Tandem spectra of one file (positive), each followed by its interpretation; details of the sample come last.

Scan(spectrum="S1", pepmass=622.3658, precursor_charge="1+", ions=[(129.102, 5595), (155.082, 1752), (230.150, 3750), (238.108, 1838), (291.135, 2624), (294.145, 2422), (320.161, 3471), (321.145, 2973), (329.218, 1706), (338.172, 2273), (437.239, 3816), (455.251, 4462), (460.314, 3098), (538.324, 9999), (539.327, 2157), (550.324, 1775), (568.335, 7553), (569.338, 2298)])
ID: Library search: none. Formula candidates: C27H52N5O11+ 0.23. Neutral losses: 3 H2O to 568.335, C6H10O5 to 460.314. Fragments with one fitting formula: 155.082 C7H11N2O2+. tR 0.9 min.

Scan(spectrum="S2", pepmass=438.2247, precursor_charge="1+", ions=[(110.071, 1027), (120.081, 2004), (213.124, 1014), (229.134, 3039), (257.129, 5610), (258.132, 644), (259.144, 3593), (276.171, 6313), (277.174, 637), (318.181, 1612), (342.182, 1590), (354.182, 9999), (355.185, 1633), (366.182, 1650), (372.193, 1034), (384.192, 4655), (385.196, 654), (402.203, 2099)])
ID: Ion C21H32N3O7+, likely [M+H]+ of C21H31N3O7; structure open. tR 1.0 min.
Peak assignments: 110.071: C5H8N3+; 213.124: C10H17N2O3+; 229.134: C14H17N2O+; 257.129: C15H17N2O2+; 259.144: C15H19N2O2+; 276.171: C15H22N3O2+; 318.181: C17H24N3O3+; 342.182: C19H24N3O3+; 354.182: C20H24N3O3+; 366.182: C21H24N3O3+; 372.193: C20H26N3O4+; 384.192: C21H26N3O4+; 402.203: C21H28N3O5+

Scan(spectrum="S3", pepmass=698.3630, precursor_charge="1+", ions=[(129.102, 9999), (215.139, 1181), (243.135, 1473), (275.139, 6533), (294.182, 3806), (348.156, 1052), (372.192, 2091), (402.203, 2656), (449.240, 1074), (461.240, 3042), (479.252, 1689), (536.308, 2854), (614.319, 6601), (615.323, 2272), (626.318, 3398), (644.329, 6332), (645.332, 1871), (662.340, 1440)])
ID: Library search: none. No confident formula. tR 1.7 min.

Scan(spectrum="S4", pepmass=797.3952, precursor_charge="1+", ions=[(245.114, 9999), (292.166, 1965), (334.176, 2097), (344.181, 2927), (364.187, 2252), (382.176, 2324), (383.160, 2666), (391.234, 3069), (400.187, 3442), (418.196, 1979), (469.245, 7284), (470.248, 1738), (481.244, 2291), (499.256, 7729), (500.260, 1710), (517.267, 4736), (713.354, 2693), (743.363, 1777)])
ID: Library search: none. No confident formula. Neutral losses: 3 H2O to 743.363. tR 1.7 min.

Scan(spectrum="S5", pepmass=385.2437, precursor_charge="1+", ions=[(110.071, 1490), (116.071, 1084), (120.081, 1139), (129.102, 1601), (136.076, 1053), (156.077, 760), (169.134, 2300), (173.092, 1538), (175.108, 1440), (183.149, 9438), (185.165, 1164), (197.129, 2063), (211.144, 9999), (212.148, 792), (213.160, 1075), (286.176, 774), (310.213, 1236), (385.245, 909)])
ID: Best ion formula, uncertain: C18H33N4O5+. A better scan would help confirm this. tR 1.9 min.
Peak assignments: 110.071: C5H8N3+; 116.071: C5H10NO2+; 136.076: C8H10NO+; 156.077: C6H10N3O2+; 169.134: C9H17N2O+; 173.092: C7H13N2O3+; 175.108: C7H15N2O3+; 183.149: C10H19N2O+; 185.165: C10H21N2O+; 197.129: C10H17N2O2+; 211.144: C11H19N2O2+; 213.160: C11H21N2O2+; 286.176: C13H24N3O4+; 310.213: C16H28N3O3+; 385.245: C18H33N4O5+ precursor

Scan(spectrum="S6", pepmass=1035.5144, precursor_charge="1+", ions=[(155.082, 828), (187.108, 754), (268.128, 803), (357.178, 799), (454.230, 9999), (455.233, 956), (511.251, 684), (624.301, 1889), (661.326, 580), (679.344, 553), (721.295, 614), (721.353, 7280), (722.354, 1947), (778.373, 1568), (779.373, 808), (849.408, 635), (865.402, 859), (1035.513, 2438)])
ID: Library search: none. No confident formula. Fragments with one fitting formula: 155.082 C7H11N2O2+. tR 2.2 min.

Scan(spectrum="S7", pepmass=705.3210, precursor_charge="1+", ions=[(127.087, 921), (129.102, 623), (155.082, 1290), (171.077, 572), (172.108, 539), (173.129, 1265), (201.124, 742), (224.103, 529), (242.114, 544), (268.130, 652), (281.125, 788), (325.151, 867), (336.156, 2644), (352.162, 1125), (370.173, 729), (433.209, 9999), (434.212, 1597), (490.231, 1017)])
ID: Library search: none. No confident formula. Fragments with one fitting formula: 173.129 C8H17N2O2+, 172.108 C7H14N3O2+, 171.077 C7H11N2O3+, 155.082 C7H11N2O2+, 127.087 C6H11N2O+. tR 2.3 min.

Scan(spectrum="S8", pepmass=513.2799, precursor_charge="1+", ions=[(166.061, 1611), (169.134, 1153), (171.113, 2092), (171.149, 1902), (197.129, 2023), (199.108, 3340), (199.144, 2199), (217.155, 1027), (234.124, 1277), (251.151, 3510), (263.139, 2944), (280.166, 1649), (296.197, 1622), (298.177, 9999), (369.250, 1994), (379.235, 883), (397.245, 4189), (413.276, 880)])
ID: Best ion formula, uncertain: C26H37N6O5+. A better scan would help confirm this. tR 2.3 min.
Peak assignments: 166.061: C7H8N3O2+; 169.134: C9H17N2O+; 171.113: C8H15N2O2+; 171.149: C9H19N2O+; 197.129: C10H17N2O2+; 199.108: C9H15N2O3+; 199.144: C10H19N2O2+; 217.155: C10H21N2O3+; 234.124: C12H16N3O2+; 251.151: C12H19N4O2+; 263.139: C14H19N2O3+; 280.166: C14H22N3O3+; 296.197: C15H26N3O3+; 298.177: C14H24N3O4+; 369.250: C18H33N4O4+; 379.235: C19H31N4O4+; 397.245: C19H33N4O5+

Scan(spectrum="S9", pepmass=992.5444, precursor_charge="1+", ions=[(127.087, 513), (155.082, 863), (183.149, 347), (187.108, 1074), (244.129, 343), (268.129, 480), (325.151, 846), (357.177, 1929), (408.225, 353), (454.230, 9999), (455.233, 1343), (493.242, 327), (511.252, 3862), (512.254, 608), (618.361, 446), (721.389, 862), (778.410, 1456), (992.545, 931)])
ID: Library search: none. No confident formula. Fragments with one fitting formula: 155.082 C7H11N2O2+, 127.087 C6H11N2O+. tR 2.6 min.

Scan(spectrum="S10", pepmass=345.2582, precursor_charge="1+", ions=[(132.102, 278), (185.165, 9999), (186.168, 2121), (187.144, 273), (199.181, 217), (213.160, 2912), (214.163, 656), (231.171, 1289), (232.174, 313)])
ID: Best ion formula, uncertain: C17H34N3O4+. The selected precursor is its M+1 isotope peak. tR 2.7 min.

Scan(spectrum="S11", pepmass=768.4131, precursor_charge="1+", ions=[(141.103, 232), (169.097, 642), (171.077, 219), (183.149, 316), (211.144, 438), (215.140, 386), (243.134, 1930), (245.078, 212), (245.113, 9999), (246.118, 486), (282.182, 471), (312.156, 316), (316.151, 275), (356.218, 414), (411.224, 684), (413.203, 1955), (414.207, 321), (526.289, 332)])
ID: Best ion formula, uncertain: C35H58N7O12+. tR 2.9 min.
Peak assignments: 169.097: C8H13N2O2+; 211.144: C11H19N2O2+; 243.134: C11H19N2O4+; 245.113: C10H17N2O5+; 282.182: C14H24N3O3+; 356.218: C17H30N3O5+

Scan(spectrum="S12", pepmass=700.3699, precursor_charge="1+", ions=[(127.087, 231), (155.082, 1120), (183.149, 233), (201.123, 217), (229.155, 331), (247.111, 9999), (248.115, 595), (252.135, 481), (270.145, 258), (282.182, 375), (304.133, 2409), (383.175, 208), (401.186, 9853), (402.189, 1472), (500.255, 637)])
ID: Ion C31H54N7O9S+, likely [M+H]+ of C31H53N7O9S; structure open. tR 3.0 min.
Ranked candidates for C31H53N7O9S [M+H]+: CSCCC(NC(=O)C1CCCN1C(=O)CNC(=O)C1CCCN1C(=O)C(NC(=O)C(NC(=O)C(N)C(C)C)C(C)O)C(C)C)C(=O)O (in silico) (0.16); other (0.84)
Peak assignments: 155.082: C7H11N2O2+; 252.135: C12H18N3O3+; 500.255: C22H38N5O6S+

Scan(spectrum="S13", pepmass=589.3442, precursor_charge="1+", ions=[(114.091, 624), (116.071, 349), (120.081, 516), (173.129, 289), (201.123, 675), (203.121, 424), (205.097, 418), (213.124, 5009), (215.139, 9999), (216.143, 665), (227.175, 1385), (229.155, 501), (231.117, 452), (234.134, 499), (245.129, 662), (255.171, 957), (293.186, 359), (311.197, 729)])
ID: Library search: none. No confident formula. Fragments with one fitting formula: 114.091 C6H12NO+. tR 3.5 min.

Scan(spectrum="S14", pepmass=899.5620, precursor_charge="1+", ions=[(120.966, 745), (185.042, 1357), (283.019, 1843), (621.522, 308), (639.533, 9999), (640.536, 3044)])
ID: A weak lead: PI 37:2, C46H85O13P, [M+Na]+. tR 6.9 min.
Peak assignments: 185.042: C6H10NaO5+; 283.019: C6H13NaO9P+

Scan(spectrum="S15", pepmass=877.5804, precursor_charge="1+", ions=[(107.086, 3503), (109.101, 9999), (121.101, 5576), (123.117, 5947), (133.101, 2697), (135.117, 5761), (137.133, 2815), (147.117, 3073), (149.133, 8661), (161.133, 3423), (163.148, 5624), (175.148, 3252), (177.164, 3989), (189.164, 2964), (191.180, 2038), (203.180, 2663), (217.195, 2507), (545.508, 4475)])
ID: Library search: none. No confident formula. Fragments with one fitting formula: 163.148 C12H19+, 161.133 C12H17+, 149.133 C11H17+, 147.117 C11H15+, 137.133 C10H17+, 135.117 C10H15+, 133.101 C10H13+, 123.117 C9H15+, 121.101 C9H13+, 109.101 C8H13+, 107.086 C8H11+. tR 7.0 min.

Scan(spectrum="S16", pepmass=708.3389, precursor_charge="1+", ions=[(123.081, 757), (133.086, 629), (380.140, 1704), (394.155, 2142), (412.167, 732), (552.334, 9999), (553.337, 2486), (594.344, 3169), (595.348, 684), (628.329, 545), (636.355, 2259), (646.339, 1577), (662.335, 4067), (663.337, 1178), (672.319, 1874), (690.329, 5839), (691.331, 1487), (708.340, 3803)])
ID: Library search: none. No confident formula. Neutral losses: H2O to 690.329, 2 H2O to 672.319, CH2O2 to 662.335. Fragments with one fitting formula: 133.086 C6H13O3+, 123.081 C8H11O+. tR 7.5 min.

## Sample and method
Sample origin: Mitsuaria sp. PDC51
Acquired on: Q Exactive
Sample: method: C18 reverse phase, positive mode, Q Exactive; strain: Mitsuaria sp. PDC51; medium: R2A; material: culture supernatant; extract: methanol-water (1:1)
Data set: Populus trees 153 microbial isolates
Tags: Populus tree, Plant-microbiome
MassIVE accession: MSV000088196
